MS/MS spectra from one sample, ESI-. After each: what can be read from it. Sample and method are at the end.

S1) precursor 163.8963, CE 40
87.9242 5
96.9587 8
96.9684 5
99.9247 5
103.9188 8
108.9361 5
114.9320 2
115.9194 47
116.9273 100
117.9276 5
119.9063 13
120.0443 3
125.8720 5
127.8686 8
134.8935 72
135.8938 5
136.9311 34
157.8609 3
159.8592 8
Reads as inorganic or metal-containing ion. Estimated probability 0.80. It comes off at 4.7 min.

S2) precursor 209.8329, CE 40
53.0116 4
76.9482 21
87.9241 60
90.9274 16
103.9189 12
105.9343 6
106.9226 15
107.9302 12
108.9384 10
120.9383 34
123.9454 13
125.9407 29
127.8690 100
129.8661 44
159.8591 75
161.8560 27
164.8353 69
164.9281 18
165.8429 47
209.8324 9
Reads as inorganic or metal-containing ion. Estimated probability 0.80. It comes off at 4.7 min.

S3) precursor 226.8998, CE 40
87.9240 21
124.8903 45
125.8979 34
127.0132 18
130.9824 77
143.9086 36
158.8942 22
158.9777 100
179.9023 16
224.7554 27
Reads as inorganic or metal-containing ion. Estimated probability 0.80. The spectrum may be mixed. It comes off at 4.7 min.

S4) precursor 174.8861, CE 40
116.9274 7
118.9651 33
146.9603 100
Reads as inorganic or metal-containing ion. Estimated probability 0.80. The spectrum may be mixed. It comes off at 4.7 min.

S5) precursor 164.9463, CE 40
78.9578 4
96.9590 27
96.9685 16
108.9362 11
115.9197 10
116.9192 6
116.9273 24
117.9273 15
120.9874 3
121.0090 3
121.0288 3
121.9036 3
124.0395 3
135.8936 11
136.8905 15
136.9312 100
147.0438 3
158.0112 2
Reads as inorganic or metal-containing ion. Estimated probability 0.80. The spectrum may be mixed. It comes off at 4.7 min.

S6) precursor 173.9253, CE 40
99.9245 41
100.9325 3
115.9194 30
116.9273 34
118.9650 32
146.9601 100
Reads as inorganic or metal-containing ion. Estimated probability 0.80. It comes off at 4.7 min.

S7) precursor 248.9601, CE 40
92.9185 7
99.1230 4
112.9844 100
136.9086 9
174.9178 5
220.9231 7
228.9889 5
Probably not a sample metabolite as such: salt cluster ion, C4H4O8Na3-. A better scan would help confirm this. Estimated probability 0.95. It comes off at 4.7 min.

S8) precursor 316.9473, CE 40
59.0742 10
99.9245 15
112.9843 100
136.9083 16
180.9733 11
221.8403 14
Reads as inorganic or metal-containing ion. Estimated probability 0.80. It comes off at 4.7 min.

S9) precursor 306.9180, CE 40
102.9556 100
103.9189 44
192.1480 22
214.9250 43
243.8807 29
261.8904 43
Reads as inorganic or metal-containing ion. Estimated probability 0.80. It comes off at 4.7 min.

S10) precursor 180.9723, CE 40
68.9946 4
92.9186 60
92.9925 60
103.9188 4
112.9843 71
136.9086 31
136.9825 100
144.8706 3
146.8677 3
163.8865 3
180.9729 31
Reads as inorganic or metal-containing ion. Estimated probability 0.80. It comes off at 4.7 min.

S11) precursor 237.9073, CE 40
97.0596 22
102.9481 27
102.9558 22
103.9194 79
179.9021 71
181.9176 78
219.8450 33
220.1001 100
Reads as inorganic or metal-containing ion. Estimated probability 0.80. The spectrum may be mixed. It comes off at 4.7 min.

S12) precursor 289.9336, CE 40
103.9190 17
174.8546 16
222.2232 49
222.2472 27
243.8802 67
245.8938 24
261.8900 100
Reads as inorganic or metal-containing ion. Estimated probability 0.65. It comes off at 4.7 min.

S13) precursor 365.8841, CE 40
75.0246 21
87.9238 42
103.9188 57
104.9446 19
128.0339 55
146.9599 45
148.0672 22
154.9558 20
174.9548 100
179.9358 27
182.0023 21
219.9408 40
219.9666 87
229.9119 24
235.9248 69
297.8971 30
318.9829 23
Reads as inorganic or metal-containing ion. Estimated probability 0.65. It comes off at 4.7 min.

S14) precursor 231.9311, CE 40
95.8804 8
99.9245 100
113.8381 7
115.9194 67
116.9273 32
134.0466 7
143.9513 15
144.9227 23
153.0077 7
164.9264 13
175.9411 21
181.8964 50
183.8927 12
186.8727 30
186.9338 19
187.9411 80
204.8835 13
Reads as inorganic or metal-containing ion. Estimated probability 0.80. It comes off at 4.7 min.

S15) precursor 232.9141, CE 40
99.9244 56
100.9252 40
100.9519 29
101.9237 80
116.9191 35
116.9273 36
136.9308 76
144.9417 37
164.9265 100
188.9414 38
Reads as inorganic or metal-containing ion. Estimated probability 0.80. The spectrum may be mixed. It comes off at 4.7 min.

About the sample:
Organism or sample type: Edwardsiella tarda
MS platform: Agilent 6470A
Run details: medium: M9 minimal medium; treatment: control (no arginine); strain: ATCC 15947; time: 5 h; material: Bacterial cells; sample source: Wild-type
Title: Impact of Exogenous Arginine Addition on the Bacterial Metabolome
